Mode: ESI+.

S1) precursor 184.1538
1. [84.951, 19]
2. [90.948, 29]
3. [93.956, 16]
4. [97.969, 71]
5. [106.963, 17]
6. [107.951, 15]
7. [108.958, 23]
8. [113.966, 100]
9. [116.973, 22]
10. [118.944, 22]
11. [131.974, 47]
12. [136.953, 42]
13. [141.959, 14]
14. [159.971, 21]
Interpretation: Likely inorganic or metal-containing ion. A better scan would help confirm this. Elutes at 414 s.

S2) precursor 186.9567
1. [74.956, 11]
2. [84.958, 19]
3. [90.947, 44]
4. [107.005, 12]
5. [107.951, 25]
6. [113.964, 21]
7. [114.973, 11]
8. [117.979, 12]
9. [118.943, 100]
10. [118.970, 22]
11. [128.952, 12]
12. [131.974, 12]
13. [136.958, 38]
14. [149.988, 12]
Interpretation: Likely inorganic or metal-containing ion. A better scan would help confirm this. Elutes at 412 s.

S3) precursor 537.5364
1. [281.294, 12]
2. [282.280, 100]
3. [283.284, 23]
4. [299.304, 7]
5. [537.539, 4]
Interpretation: Tentatively N-[2-(hexadecanoylamino)ethyl]hexadecanamide, CCCCCCCCCCCCCCCC(=O)NCCNC(=O)CCCCCCCCCCCCCCC or a related isomer (C34H68N2O2, [M+H]+). Elutes at 333 s.
Chance of each structure for C34H68N2O2 [M+H]+: N-[2-(hexadecanoylamino)ethyl]hexadecanamide, CCCCCCCCCCCCCCCC(=O)NCCNC(=O)CCCCCCCCCCCCCCC, p=68%; not listed, p=32%

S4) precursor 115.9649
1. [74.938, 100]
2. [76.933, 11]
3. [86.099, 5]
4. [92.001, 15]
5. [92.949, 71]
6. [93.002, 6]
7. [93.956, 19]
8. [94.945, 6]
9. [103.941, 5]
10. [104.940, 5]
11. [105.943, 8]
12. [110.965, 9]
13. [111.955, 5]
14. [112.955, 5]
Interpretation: Likely inorganic or metal-containing ion. A better scan would help confirm this. Elutes at 379 s.

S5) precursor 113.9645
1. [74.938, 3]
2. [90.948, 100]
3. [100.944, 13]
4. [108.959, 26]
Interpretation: Probably not a sample metabolite as such: iron adduct ion, FeC2H4NO+. Elutes at 417 s.

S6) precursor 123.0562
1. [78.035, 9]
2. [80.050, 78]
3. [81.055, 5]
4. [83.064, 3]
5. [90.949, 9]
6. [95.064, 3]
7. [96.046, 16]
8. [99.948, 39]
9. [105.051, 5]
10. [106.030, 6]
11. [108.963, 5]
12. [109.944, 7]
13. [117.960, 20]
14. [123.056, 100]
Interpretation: Losses from the precursor: HCN to 96.046, HNCO to 80.050, CH3NO to 78.035. [M+H]+ of C6H6N2O, probably Nicotinamide, NC(=O)c1cccnc1. Likely class: Pyridines and derivatives. A better scan would help confirm this. Elutes at 389 s.
Chance of each structure for C6H6N2O [M+H]+: Nicotinamide, NC(=O)c1cccnc1, p=87%; not listed, p=13%

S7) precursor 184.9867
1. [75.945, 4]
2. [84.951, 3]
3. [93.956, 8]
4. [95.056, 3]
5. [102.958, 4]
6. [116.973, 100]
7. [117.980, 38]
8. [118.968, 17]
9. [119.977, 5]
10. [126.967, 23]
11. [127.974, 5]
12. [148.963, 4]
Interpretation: Likely inorganic or metal-containing ion. Elutes at 374 s.

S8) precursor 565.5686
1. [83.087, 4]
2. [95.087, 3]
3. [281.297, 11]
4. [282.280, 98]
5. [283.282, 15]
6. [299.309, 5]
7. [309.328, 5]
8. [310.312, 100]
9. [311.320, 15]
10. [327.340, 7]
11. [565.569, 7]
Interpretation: Likely N-[2-(hexadecanoylamino)ethyl]octadecanamide, CCCCCCCCCCCCCCCCCC(=O)NCCNC(=O)CCCCCCCCCCCCCCC or a close isomer (C36H72N2O2, [M+H]+). Elutes at 358 s.
Chance of each structure for C36H72N2O2 [M+H]+: N-[2-(hexadecanoylamino)ethyl]octadecanamide, CCCCCCCCCCCCCCCCCC(=O)NCCNC(=O)CCCCCCCCCCCCCCC, p=72%; not listed, p=28%

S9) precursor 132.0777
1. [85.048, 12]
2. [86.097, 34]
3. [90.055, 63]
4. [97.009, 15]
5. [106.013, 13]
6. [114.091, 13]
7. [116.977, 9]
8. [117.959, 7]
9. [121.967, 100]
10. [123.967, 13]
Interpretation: Tentative composition C4H10N3O2+. A better scan would help confirm this. Much of the strong signal is not assigned to this ion. Elutes at 322 s.

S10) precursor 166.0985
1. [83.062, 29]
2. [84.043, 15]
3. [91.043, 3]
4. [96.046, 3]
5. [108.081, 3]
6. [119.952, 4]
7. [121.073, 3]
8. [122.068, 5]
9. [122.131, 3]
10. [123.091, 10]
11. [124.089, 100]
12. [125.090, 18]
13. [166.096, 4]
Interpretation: Losses from the precursor: C2H2O to 124.089. Ion C8H12N3O+, likely [M+H]+ of C8H11N3O; structure open. A better scan would help confirm this. Elutes at 347 s.

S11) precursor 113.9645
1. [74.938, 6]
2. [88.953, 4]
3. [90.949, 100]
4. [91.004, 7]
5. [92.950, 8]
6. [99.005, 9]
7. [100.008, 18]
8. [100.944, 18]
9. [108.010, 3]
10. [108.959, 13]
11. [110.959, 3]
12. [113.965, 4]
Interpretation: Probably not a sample metabolite as such: iron adduct ion, FeC2H4NO+. Elutes at 383 s.

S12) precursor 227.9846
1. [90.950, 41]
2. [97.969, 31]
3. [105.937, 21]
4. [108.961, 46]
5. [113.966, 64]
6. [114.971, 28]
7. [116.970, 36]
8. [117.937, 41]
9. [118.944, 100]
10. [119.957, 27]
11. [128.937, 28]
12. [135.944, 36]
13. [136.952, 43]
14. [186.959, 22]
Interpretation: Likely inorganic or metal-containing ion. A better scan would help confirm this. Elutes at 414 s.

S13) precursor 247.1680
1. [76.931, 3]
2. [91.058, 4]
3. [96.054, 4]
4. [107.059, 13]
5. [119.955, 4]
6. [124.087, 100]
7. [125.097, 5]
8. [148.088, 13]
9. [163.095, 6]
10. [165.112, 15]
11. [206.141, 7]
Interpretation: The ion is C12H19N6+. A better scan would help confirm this. Elutes at 344 s.

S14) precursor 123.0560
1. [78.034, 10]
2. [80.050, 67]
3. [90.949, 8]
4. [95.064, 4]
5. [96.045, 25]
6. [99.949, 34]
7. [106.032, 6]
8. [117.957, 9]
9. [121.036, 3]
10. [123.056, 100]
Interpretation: Losses from the precursor: HCN to 96.045, HNCO to 80.050, CH3NO to 78.034. [M+H]+ of C6H6N2O, probably Nicotinamide, NC(=O)c1cccnc1. Likely class: Pyridines and derivatives. A better scan would help confirm this. Elutes at 420 s.
Chance of each structure for C6H6N2O [M+H]+: Nicotinamide, NC(=O)c1cccnc1, p=84%; not listed, p=16%

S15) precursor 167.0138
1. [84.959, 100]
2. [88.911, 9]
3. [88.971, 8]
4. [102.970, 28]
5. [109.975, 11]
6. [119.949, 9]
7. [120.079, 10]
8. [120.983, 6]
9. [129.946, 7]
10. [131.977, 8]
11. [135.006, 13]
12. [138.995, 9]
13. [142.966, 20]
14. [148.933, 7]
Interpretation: Probably not a sample metabolite as such: calcium adduct ion, CaC5H7N2O2+. A better scan would help confirm this. Elutes at 396 s.

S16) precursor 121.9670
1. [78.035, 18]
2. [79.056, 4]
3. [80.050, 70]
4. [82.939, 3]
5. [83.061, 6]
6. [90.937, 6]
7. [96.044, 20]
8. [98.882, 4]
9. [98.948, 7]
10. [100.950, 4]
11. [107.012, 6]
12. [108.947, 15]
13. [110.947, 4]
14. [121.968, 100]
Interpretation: Likely inorganic or metal-containing ion. A better scan would help confirm this. Elutes at 354 s.

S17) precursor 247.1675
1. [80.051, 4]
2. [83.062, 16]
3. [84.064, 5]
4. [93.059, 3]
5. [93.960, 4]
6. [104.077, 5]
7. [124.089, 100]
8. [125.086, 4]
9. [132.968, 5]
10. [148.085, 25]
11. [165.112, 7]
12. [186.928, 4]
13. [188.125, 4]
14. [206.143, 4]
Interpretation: Tentative composition C12H19N6+. A better scan would help confirm this. Elutes at 375 s.

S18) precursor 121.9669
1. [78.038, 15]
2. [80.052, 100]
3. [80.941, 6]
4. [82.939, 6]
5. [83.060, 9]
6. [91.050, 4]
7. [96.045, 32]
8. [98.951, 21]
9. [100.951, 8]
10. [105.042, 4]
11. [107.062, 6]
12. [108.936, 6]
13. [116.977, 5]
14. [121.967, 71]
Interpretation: Likely inorganic or metal-containing ion. A better scan would help confirm this. Elutes at 321 s.

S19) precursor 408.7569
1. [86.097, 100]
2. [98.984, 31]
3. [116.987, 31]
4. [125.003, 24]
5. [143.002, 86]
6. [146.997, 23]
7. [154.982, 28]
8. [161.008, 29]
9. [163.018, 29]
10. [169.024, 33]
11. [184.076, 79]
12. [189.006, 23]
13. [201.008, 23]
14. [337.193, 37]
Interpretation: Small ions: 169.024 C6H5N2O4+, 86.097 C5H12N+. Elutes at 377 s.

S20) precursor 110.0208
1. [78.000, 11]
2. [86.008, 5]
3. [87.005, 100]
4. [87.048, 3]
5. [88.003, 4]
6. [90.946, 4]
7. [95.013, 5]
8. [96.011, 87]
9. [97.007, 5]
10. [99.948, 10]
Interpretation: Probably not a sample metabolite as such: magnesium adduct ion, MgC2H4N3O+. A better scan would help confirm this. Elutes at 420 s.

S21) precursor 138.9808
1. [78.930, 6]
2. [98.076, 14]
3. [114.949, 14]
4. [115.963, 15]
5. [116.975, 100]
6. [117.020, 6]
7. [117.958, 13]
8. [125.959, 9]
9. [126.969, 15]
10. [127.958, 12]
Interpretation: Likely inorganic or metal-containing ion. A better scan would help confirm this. Elutes at 373 s.

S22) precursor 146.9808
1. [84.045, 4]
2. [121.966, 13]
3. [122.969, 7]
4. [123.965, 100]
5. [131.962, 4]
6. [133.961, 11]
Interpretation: Likely inorganic or metal-containing ion. Elutes at 349 s.

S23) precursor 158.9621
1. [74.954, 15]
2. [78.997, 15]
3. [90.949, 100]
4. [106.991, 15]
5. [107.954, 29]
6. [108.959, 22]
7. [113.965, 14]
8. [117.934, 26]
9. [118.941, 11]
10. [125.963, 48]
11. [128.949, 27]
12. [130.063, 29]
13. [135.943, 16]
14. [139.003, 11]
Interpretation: Likely inorganic or metal-containing ion. A better scan would help confirm this. Elutes at 420 s.

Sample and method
Sample origin: Mus musculus
Mass spectrometer: maXis
Study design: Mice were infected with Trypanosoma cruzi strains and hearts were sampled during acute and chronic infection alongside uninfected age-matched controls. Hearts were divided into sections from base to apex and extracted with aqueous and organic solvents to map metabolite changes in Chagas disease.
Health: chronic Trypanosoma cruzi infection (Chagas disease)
Material: heart tissue
Project: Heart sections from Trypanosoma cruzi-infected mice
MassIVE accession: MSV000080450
